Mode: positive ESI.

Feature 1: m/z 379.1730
1. 79.054, 9 C6H7+
2. 87.048, 10
3. 93.069, 17 C7H9+
4. 94.072, 10
5. 121.101, 100 C9H13+
6. 146.074, 9
7. 161.127, 12
8. 170.108, 9
9. 237.148, 21 C14H21O3+
10. 238.153, 18
11. 241.140, 14 C11H22NaO4+
12. 242.145, 11
13. 282.173, 9
14. 301.164, 69 C15H25O6+
15. 302.167, 12
16. 319.155, 33 C18H23O5+
17. 330.141, 10
18. 379.174, 95 C18H28NaO7+ (precursor)
Annotation?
Ion formula probably C18H28NaO7+. This scan alone may not settle the call. Retention 4.7 min.

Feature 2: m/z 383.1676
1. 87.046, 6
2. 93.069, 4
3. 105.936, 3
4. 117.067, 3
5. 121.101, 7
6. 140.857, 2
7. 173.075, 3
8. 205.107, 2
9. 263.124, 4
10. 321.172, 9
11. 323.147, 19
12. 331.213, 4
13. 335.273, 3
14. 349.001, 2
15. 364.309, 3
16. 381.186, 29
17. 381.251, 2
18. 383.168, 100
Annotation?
Ion formula probably C17H28NaO8+. Retention 4.7 min.

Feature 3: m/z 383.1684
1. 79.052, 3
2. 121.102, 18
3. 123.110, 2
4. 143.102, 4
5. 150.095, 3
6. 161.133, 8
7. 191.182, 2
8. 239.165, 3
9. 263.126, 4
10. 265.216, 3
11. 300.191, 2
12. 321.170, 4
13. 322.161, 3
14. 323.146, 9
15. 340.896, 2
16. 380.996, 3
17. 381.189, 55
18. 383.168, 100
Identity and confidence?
Ion formula probably C17H28NaO8+. This scan alone may not settle the call. Retention 4.7 min.

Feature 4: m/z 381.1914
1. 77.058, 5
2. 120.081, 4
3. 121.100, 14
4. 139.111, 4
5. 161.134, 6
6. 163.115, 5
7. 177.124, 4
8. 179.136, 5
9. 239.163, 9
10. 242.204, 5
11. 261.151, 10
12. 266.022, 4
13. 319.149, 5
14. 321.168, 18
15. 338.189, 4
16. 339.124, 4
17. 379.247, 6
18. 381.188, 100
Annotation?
Small ions: 121.100 C9H13+, 120.081 C8H10N+. Often a marker: 120.081 (phenylalanine immonium); isomers are possible. Retention 4.7 min.

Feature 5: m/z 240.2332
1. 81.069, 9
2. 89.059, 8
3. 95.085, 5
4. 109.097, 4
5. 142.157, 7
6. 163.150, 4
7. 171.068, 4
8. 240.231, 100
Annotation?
Ion formula probably C15H30NO+. This scan alone may not settle the call. Retention 4.7 min.

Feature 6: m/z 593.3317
1. 80.055, 22
2. 89.059, 24
3. 160.123, 14
4. 168.106, 18
5. 180.101, 100 C10H14NO2+
6. 181.106, 14
7. 186.115, 16 C12H14N2+•
8. 234.255, 19
9. 301.156, 25 C17H21N2O3+
10. 303.170, 77 C17H23N2O3+
11. 343.171, 16 C15H25N3O6+•
12. 374.076, 14
13. 468.256, 46
14. 560.312, 14
15. 590.293, 24
16. 591.356, 57
17. 591.830, 14
18. 593.329, 51 C33H45N4O6+ (precursor)
What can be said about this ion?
Ion C33H45N4O6+, likely [M+H]+ of C33H44N4O6; structure open. Likely class: Tetrapyrroles and derivatives. Retention 4.8 min.
Candidates for C33H44N4O6 [M+H]+, with the chance of each: Urobilinogen, CCC1=C(C)C(Cc2[nH]c(Cc3[nH]c(CC4NC(=O)C(C)=C4CC)c(C)c3CCC(=O)O)c(CCC(=O)O)c2C)NC1=O, p=0.46 | not listed, p=0.54

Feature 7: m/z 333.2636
1. 81.070, 30 C6H9+
2. 85.097, 11
3. 133.099, 10
4. 135.113, 12
5. 145.124, 9
6. 151.144, 9
7. 167.132, 9
8. 195.141, 10
9. 201.149, 18 C11H21O3+
10. 202.158, 12
11. 233.237, 12
12. 261.224, 12
13. 279.230, 100 C18H31O2+
14. 280.236, 39
15. 289.262, 9
16. 297.241, 24 C18H33O3+
17. 314.270, 9
18. 317.149, 9
Best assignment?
Ion C18H37O5+, likely [M+H]+ of C18H36O5; structure open. Likely class: Fatty Acyls. Retention 4.8 min.
Candidates for C18H36O5 [M+H]+, with the chance of each: 9,10,13-trihydroxystearic acid, CCCCCC(O)CCC(O)C(O)CCCCCCCC(=O)O, p=0.05 | Isophloionolic acid, O=C(O)CCCCCCCC(O)C(O)CCCCCCCCO, p=0.04 | 9,10,12-trihydroxyoctadecanoic acid, CCCCCCC(O)CC(O)C(O)CCCCCCCC(=O)O, p=0.03 | not listed, p=0.88

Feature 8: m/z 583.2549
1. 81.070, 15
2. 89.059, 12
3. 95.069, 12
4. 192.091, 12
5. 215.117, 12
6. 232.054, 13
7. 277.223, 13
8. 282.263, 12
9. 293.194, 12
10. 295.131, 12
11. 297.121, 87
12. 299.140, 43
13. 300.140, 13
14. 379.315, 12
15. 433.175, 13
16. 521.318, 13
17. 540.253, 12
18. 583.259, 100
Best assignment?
Small ions: 89.059 C4H9O2+, 81.070 C6H9+. Retention 4.8 min.

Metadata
Organism: Homo sapiens
MS platform: maXis impact HD
Study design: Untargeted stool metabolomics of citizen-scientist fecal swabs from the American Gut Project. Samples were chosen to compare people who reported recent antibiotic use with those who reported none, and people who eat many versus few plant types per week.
Extract: 90% ethanol-water
Material: stool (fecal swab)
Method: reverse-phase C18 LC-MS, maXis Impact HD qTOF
Dataset: American Gut Phase 1 - Metabolomics
Repository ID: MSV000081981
